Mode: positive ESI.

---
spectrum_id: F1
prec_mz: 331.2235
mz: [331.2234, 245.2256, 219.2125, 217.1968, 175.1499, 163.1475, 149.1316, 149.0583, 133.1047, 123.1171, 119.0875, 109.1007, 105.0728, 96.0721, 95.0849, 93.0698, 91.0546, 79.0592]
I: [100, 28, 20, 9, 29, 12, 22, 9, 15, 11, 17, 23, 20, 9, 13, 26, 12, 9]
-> Composition C19H32NaO3+; not identified further. This ion alone may not settle the call. Elutes at 7.6 min.

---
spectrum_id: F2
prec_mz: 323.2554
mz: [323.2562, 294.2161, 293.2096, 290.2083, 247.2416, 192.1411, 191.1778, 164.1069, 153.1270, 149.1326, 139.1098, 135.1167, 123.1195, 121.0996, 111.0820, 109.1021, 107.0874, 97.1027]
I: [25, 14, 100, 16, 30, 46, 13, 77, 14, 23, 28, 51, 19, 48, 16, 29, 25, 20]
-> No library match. No confident formula. Elutes at 7.1 min.

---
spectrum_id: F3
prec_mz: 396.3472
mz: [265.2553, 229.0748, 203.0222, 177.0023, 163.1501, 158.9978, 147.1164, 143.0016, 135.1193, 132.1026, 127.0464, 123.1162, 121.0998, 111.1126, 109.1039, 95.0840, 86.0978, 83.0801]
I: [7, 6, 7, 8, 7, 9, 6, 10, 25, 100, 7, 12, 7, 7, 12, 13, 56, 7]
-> A weak lead: FA 18:1 amide of leucine, C24H45NO3, [M+H]+. Elutes at 8.3 min.

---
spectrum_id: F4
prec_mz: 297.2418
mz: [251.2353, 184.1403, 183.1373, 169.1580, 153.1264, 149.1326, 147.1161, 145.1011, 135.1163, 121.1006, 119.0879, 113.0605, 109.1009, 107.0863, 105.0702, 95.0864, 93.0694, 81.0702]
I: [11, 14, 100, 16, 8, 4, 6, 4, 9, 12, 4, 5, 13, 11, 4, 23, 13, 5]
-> Ion C18H33O3+, likely [M+H]+ of C18H32O3; structure open. Elutes at 7.0 min.
Peak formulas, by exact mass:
81.0702 = C6H9+
93.0694 = C7H9+
95.0864 = C7H11+
107.0863 = C8H11+
109.1009 = C8H13+
113.0605 = C6H9O2+
121.1006 = C9H13+
135.1163 = C10H15+
145.1011 = C11H13+
147.1161 = C11H15+
153.1264 = C10H17O+
169.1580 = C11H21O+
183.1373 = C11H19O2+

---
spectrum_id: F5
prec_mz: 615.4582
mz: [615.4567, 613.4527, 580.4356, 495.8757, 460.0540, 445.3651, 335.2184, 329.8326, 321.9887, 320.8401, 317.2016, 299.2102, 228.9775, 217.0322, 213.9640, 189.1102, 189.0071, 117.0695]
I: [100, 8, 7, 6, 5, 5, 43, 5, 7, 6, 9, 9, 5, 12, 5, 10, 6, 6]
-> Best ion formula, uncertain: C36H64NaO6+. Elutes at 8.8 min.

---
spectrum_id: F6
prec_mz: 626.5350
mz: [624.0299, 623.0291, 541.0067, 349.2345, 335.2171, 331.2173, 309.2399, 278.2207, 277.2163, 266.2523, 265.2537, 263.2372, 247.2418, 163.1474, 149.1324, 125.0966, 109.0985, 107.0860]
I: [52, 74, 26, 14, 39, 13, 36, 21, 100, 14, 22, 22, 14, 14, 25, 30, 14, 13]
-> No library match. No confident formula. Fragments with one fitting formula: 163.1474 C12H19+, 149.1324 C11H17+, 125.0966 C8H13O+, 107.0860 C8H11+. Elutes at 9.7 min.

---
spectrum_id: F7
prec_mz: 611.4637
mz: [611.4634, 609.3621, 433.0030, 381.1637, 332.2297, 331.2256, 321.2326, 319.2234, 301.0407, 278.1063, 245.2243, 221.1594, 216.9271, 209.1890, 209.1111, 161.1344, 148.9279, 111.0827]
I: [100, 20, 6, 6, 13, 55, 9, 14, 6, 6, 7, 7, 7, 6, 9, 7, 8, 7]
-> Best ion formula, uncertain: C39H63O5+. A better scan would help confirm this. Elutes at 10.3 min.

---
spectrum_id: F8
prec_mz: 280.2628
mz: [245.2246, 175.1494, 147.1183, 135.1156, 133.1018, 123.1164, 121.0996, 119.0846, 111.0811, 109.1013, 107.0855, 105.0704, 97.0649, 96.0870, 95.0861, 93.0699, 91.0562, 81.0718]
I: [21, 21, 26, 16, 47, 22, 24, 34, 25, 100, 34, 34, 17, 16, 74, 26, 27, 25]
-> Likely the lipid FA 18:2 amide (C18H33NO, [M+H]+). Elutes at 7.4 min.
Peak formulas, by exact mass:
93.0699 = C7H9+
95.0861 = C7H11+
97.0649 = C6H9O+
105.0704 = C8H9+
107.0855 = C8H11+
109.1013 = C8H13+
111.0811 = C7H11O+
119.0846 = C9H11+
123.1164 = C9H15+
133.1018 = C10H13+

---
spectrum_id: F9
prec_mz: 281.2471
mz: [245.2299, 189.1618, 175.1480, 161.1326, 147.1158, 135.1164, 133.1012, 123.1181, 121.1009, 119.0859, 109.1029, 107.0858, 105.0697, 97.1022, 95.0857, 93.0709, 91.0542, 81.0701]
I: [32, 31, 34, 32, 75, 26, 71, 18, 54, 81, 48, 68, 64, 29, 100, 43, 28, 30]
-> Composition C18H33O2+; not identified further. Likely class: Fatty Acyls. A better scan would help confirm this. Elutes at 8.0 min.
Peak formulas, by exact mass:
81.0701 = C6H9+
91.0542 = C7H7+
95.0857 = C7H11+
105.0697 = C8H9+
107.0858 = C8H11+
119.0859 = C9H11+
121.1009 = C9H13+
133.1012 = C10H13+
135.1164 = C10H15+
147.1158 = C11H15+

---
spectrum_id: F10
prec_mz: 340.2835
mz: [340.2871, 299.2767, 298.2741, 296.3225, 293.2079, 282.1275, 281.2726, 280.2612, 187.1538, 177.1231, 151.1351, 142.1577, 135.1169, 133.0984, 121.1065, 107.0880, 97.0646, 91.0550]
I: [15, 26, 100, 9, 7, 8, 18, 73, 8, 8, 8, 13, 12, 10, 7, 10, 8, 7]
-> Composition C20H38NO3+; not identified further. Elutes at 7.4 min.

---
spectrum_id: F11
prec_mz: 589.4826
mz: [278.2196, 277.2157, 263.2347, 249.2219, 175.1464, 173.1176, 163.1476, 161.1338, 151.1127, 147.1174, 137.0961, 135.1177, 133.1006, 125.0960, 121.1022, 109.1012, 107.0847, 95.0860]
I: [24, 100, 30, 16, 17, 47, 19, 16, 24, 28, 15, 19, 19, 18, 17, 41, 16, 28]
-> Best ion formula, uncertain: C37H65O5+. Elutes at 9.4 min.
Peak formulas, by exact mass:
95.0860 = C7H11+
107.0847 = C8H11+
109.1012 = C8H13+
125.0960 = C8H13O+
133.1006 = C10H13+
137.0961 = C9H13O+
147.1174 = C11H15+
163.1476 = C12H19+
173.1176 = C9H17O3+
249.2219 = C17H29O+
277.2157 = C18H29O2+

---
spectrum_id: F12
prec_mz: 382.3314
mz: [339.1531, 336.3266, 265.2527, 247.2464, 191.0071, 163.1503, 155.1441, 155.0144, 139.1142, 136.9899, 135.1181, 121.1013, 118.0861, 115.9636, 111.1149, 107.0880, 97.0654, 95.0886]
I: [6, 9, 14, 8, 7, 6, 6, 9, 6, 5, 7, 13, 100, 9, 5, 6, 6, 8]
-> A weak lead: FA 18:1 amide of valine, C23H43NO3, [M+H]+. Elutes at 8.1 min.
Peak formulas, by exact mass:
97.0654 = C6H9O+
118.0861 = C5H12NO2+
121.1013 = C9H13+
265.2527 = C18H33O+
336.3266 = C22H42NO+ (CH2O2 lost)

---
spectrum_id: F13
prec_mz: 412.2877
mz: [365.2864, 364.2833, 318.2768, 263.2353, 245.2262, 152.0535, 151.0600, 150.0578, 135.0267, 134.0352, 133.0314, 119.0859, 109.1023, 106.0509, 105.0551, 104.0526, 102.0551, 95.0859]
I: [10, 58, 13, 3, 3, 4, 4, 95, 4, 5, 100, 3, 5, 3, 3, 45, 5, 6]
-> A weak lead: FA 18:2 amide of methionine, C23H41NO3S, [M+H]+. Elutes at 7.6 min.
Peak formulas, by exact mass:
95.0859 = C7H11+
102.0551 = C4H8NO2+
104.0526 = C4H10NS+
133.0314 = C5H9O2S+
150.0578 = C5H12NO2S+
152.0535 = C8H10NS+
364.2833 = C22H38NO3+ (CH4S lost)

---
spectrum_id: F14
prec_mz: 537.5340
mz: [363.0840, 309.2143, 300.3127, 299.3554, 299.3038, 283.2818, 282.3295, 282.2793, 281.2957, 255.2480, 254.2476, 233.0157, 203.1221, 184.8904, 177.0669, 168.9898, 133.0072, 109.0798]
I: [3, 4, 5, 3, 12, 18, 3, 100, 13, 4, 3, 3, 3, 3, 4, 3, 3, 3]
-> Ion C34H69N2O2+, likely [M+H]+ of C34H68N2O2; structure open. A better scan would help confirm this. Elutes at 11.1 min.
Structure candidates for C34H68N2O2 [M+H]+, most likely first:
0.45 N-[2-(hexadecanoylamino)ethyl]hexadecanamide, CCCCCCCCCCCCCCCC(=O)NCCNC(=O)CCCCCCCCCCCCCCC
0.55 something else
Peak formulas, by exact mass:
281.2957 = C18H37N2+
282.2793 = C18H36NO+

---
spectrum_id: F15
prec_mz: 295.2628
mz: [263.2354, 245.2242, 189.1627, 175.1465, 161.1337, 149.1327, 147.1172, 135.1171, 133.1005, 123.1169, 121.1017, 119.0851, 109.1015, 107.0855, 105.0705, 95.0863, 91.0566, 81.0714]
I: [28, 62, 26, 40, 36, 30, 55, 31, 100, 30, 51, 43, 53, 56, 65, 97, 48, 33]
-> Ion C19H35O2+, likely [M+H]+ of C19H34O2; structure open. Likely class: Fatty Acyls. Elutes at 8.8 min.
Peak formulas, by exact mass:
95.0863 = C7H11+
105.0705 = C8H9+
107.0855 = C8H11+
109.1015 = C8H13+
119.0851 = C9H11+
121.1017 = C9H13+
123.1169 = C9H15+
133.1005 = C10H13+
135.1171 = C10H15+
147.1172 = C11H15+
149.1327 = C11H17+

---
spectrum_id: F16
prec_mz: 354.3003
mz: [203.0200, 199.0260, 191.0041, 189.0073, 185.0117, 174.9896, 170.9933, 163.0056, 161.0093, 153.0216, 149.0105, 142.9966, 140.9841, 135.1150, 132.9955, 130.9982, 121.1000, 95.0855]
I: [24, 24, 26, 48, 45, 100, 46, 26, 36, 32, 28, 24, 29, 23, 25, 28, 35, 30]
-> Best ion formula, uncertain: C21H40NO3+. A better scan would help confirm this. Some main peaks are unassigned, so the spectrum may be mixed. Elutes at 7.7 min.

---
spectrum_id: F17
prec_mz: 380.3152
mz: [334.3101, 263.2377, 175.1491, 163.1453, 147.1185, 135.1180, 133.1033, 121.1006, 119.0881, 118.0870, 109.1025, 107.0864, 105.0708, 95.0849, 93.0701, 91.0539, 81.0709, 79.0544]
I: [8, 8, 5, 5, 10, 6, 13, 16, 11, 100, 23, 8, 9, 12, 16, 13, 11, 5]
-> A weak lead: FA 18:2 amide of valine, C23H41NO3, [M+H]+. A better scan would help confirm this. Elutes at 7.7 min.
Peak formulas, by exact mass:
79.0544 = C6H7+
91.0539 = C7H7+
93.0701 = C7H9+
95.0849 = C7H11+
107.0864 = C8H11+
118.0870 = C5H12NO2+
121.1006 = C9H13+
263.2377 = C18H31O+
334.3101 = C22H40NO+ (CH2O2 lost)

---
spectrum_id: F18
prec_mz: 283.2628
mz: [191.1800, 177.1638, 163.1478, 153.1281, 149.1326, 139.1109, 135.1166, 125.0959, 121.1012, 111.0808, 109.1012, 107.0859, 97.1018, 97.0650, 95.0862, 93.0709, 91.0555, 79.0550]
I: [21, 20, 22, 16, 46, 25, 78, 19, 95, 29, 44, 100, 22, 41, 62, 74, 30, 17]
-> Ion C18H35O2+, likely [M+H]+ of C18H34O2; structure open. Elutes at 7.1 min.
Peak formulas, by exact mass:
79.0550 = C6H7+
95.0862 = C7H11+
97.0650 = C6H9O+
97.1018 = C7H13+
107.0859 = C8H11+
109.1012 = C8H13+
111.0808 = C7H11O+
121.1012 = C9H13+
125.0959 = C8H13O+
135.1166 = C10H15+
139.1109 = C9H15O+
149.1326 = C11H17+
153.1281 = C10H17O+

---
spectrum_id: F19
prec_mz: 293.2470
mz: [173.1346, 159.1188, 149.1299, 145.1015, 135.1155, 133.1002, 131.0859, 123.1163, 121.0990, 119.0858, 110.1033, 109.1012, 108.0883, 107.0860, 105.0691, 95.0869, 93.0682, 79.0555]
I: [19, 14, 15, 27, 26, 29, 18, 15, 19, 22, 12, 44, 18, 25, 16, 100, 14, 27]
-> Composition C19H33O2+; not identified further. Elutes at 7.3 min.

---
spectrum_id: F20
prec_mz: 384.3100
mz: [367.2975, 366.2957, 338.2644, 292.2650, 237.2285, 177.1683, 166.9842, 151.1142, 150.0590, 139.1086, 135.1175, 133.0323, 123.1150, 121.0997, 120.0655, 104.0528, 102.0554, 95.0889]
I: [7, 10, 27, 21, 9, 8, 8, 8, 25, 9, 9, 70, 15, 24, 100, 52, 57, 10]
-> Composition C22H42NO4+; not identified further. A better scan would help confirm this. Elutes at 7.5 min.

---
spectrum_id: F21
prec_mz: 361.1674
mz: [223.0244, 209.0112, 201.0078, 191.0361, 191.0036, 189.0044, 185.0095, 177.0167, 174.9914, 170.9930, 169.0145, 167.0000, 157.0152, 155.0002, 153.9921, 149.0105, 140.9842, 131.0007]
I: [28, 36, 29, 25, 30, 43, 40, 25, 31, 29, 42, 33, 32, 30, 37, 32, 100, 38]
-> Reads as metal adduct ion. Elutes at 7.9 min.

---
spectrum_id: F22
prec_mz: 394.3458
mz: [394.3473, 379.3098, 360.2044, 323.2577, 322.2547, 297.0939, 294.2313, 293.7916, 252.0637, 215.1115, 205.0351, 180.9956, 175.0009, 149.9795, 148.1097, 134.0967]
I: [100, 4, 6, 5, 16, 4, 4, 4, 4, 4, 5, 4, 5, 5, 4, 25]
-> [M+H]+ of C28H43N; best candidate, uncertain: DODPA, CC(C)(C)CC(C)(C)c1ccc(Nc2ccc(C(C)(C)CC(C)(C)C)cc2)cc1. Elutes at 9.7 min.

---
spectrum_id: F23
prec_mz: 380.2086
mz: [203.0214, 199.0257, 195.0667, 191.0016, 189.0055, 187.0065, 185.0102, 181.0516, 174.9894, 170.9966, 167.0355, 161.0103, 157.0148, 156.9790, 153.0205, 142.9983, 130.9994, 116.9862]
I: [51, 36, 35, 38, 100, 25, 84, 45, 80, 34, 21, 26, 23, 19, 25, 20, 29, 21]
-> Reads as metal adduct ion. Elutes at 8.4 min.

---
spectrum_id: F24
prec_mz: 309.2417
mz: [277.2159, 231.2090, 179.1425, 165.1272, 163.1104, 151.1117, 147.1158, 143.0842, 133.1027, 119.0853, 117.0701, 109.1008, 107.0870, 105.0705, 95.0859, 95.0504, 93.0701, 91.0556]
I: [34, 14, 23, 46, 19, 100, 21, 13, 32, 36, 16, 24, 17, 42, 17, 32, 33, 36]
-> Ion C19H33O3+, likely [M+H]+ of C19H32O3; structure open. Likely class: Fatty Acyls. Elutes at 7.6 min.
Peak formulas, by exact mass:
93.0701 = C7H9+
95.0859 = C7H11+
105.0705 = C8H9+
109.1008 = C8H13+
117.0701 = C9H9+
119.0853 = C9H11+
147.1158 = C11H15+
151.1117 = C10H15O+
165.1272 = C11H17O+
179.1425 = C12H19O+
277.2159 = C18H29O2+ (CH4O lost)

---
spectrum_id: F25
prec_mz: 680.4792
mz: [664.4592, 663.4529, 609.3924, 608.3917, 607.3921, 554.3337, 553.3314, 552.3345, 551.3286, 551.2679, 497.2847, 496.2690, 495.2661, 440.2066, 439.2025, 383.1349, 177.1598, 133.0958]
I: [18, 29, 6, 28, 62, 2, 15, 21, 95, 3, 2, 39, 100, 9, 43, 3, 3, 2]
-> Likely Tris(2,4-di-tert-butylphenyl)phosphate, CC(C)(C)c1ccc(OP(=O)(Oc2ccc(C(C)(C)C)cc2C(C)(C)C)Oc2ccc(C(C)(C)C)cc2C(C)(C)C)c(C(C)(C)C)c1 (C42H63O4P, [M+NH4]+). Likely class: Organic phosphoric acids and derivatives. Elutes at 10.8 min.
Structure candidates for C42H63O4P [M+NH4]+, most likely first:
0.80 Tris(2,4-di-tert-butylphenyl)phosphate, CC(C)(C)c1ccc(OP(=O)(Oc2ccc(C(C)(C)C)cc2C(C)(C)C)Oc2ccc(C(C)(C)C)cc2C(C)(C)C)c(C(C)(C)C)c1
0.20 something else
Peak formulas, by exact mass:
439.2025 = C26H32O4P+
495.2661 = C30H40O4P+
551.3286 = C34H48O4P+
607.3921 = C38H56O4P+ (C4H11N lost)
663.4529 = C42H64O4P+ (NH3 lost)
664.4592 = C42H65O4P+•

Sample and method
Source: Mus musculus
Mass spectrometer: impact
Method: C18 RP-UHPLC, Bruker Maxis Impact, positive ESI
Extract: methanol-water (1:1)
Material: caecum tissue
Health: healthy
Title: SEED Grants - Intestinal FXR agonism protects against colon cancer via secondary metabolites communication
